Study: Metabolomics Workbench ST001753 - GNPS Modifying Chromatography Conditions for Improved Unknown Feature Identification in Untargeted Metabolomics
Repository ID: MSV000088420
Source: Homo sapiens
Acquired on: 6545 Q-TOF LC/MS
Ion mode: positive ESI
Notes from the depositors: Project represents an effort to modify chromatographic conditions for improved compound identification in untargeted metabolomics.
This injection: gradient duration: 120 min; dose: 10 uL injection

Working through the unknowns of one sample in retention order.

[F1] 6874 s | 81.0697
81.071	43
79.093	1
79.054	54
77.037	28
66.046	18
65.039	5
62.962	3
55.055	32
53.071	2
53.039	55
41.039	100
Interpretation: Ion formula probably C6H9+.
Assigned peaks: 81.071: C6H9+ (precursor); 65.039: C5H5+ (loss of CH4); 55.055: C4H7+ (loss of C2H2); 53.039: C4H5+ (loss of C2H4); 41.039: C3H5+ (loss of C3H4)

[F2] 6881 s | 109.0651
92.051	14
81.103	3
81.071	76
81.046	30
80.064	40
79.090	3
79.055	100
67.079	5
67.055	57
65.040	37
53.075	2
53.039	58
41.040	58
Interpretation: Ion C7H9O+, likely [M+H]+ of C7H8O; structure open.
Assigned peaks: 81.071: C6H9+ (loss of CO); 79.055: C6H7+ (loss of CH2O); 67.055: C5H7+ (loss of C2H2O); 65.040: C5H5+ (loss of C2H4O); 53.039: C4H5+ (loss of C3H4O); 41.040: C3H5+ (loss of C4H4O)

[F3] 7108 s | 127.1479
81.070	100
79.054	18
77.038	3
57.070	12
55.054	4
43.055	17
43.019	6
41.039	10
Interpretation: Composition C9H19+; not identified further. Some main peaks are unassigned, so the spectrum may be mixed.

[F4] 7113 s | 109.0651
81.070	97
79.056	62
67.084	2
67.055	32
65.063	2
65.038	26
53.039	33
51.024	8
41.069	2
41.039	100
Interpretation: Ion C7H9O+, likely [M+H]+ of C7H8O; structure open.
Assigned peaks: 81.070: C6H9+ (loss of CO); 67.055: C5H7+ (loss of C2H2O); 65.038: C5H5+ (loss of C2H4O); 53.039: C4H5+ (loss of C3H4O); 51.024: C4H3+ (loss of C3H6O); 41.039: C3H5+ (loss of C4H4O)

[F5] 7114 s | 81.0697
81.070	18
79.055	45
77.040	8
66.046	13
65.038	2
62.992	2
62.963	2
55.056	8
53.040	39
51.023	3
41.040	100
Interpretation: Ion formula probably C6H9+.
Assigned peaks: 81.070: C6H9+ (precursor); 55.056: C4H7+ (loss of C2H2); 53.040: C4H5+ (loss of C2H4); 41.040: C3H5+ (loss of C3H4)

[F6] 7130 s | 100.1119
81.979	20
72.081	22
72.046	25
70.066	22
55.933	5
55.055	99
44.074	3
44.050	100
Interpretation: Ion C6H14N+, likely [M+H]+ of C6H13N; structure open.
Assigned peaks: 72.081: C4H10N+ (loss of C2H4); 70.066: C4H8N+ (loss of C2H6); 55.055: C4H7+ (loss of C2H7N); 44.050: C2H6N+ (loss of C4H8)

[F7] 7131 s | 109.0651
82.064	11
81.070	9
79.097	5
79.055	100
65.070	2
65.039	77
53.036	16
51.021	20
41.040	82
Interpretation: Ion C7H9O+, likely [M+H]+ of C7H8O; structure open.
Assigned peaks: 81.070: C6H9+ (loss of CO); 79.055: C6H7+ (loss of CH2O); 65.039: C5H5+ (loss of C2H4O); 41.040: C3H5+ (loss of C4H4O)

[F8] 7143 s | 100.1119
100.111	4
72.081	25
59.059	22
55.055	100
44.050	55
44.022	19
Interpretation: Tentatively Hexamethyleneimine, C1CCCNCC1 (C6H13N, [M+H]+).
Assigned peaks: 100.111: C6H14N+ (precursor); 72.081: C4H10N+ (loss of C2H4); 55.055: C4H7+ (loss of C2H7N); 44.050: C2H6N+ (loss of C4H8)
Candidates for C6H13N [M+H]+, with the chance of each: Hexamethyleneimine, C1CCCNCC1 (0.56); 2,3-dimethylcyclobutan-1-amine, CC1CC(N)C1C (0.04); 4-Methylpiperidine, CC1CCNCC1 (0.04); other (0.36)

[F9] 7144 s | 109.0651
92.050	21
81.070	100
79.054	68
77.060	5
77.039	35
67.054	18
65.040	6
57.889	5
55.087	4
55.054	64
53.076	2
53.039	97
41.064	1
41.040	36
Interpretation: Ion C7H9O+, likely [M+H]+ of C7H8O; structure open.
Assigned peaks: 81.070: C6H9+ (loss of CO); 79.054: C6H7+ (loss of CH2O); 77.039: C6H5+ (loss of CH4O); 67.054: C5H7+ (loss of C2H2O); 65.040: C5H5+ (loss of C2H4O); 55.054: C4H7+ (loss of C3H2O); 53.039: C4H5+ (loss of C3H4O); 41.040: C3H5+ (loss of C4H4O)
